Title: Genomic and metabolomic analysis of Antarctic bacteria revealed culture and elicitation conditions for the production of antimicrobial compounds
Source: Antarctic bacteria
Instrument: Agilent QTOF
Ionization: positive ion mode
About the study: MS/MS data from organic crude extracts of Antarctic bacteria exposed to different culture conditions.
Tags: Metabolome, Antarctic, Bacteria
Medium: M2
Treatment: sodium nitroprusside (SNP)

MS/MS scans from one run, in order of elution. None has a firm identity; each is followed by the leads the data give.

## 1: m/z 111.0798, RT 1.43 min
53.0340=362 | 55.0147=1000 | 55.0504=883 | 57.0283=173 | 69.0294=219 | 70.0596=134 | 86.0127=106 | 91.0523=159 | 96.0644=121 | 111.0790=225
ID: Tentative composition C7H11O+. Much of the strong signal is not assigned to this ion.

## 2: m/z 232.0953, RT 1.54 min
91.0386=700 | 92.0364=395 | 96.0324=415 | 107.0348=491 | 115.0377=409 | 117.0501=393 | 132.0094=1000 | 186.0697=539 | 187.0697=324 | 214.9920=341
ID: Low-mass fragments fit 91.0386 C3H7O3+. No confident formula. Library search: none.

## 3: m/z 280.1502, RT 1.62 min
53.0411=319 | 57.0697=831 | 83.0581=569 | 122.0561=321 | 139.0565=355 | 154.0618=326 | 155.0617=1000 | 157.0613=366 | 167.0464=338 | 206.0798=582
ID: Low-mass fragments fit 57.0697 C4H9+. No confident formula. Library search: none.

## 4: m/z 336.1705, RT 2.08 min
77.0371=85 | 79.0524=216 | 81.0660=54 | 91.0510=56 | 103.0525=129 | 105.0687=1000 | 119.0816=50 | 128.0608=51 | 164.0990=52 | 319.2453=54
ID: Ranked ion formulas (unconfirmed): C20H22N3O2+, score 0.46. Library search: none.

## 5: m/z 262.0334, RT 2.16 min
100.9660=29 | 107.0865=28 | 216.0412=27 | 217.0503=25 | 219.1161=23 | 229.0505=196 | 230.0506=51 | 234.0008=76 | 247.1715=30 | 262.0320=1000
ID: Precursor loses C2H4 to 234.0008. No confident formula. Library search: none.

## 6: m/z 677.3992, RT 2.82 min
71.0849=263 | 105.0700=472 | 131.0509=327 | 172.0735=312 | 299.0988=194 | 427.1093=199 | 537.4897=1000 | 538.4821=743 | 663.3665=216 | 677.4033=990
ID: Low-mass fragments fit 105.0700 C8H9+, 71.0849 C5H11+. No confident formula. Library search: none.

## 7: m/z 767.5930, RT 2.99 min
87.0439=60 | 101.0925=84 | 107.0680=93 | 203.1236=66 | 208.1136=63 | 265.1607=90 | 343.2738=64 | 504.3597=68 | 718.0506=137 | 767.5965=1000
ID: Low-mass fragments fit 87.0439 C4H7O2+. No confident formula. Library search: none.

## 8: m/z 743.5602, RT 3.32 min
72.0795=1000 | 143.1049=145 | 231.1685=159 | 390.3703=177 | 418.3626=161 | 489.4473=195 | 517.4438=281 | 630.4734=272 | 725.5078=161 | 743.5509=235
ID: Low-mass fragments fit 72.0795 C4H10N+. No confident formula. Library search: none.

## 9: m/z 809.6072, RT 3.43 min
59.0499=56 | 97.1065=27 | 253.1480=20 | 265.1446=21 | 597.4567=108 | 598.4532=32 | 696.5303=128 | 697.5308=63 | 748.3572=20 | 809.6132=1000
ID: Low-mass fragments fit 59.0499 C3H7O+. No confident formula. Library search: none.

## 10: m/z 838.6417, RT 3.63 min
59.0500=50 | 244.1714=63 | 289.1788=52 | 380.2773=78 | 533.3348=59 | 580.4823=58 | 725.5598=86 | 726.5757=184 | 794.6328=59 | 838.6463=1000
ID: Low-mass fragments fit 59.0500 C3H7O+. No confident formula. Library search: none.

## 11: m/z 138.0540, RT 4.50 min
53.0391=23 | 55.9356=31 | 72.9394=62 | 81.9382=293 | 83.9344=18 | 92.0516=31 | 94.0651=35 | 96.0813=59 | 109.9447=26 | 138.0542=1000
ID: Ion formula C7H8NO2+; adduct and structure open. A better scan would help confirm this.
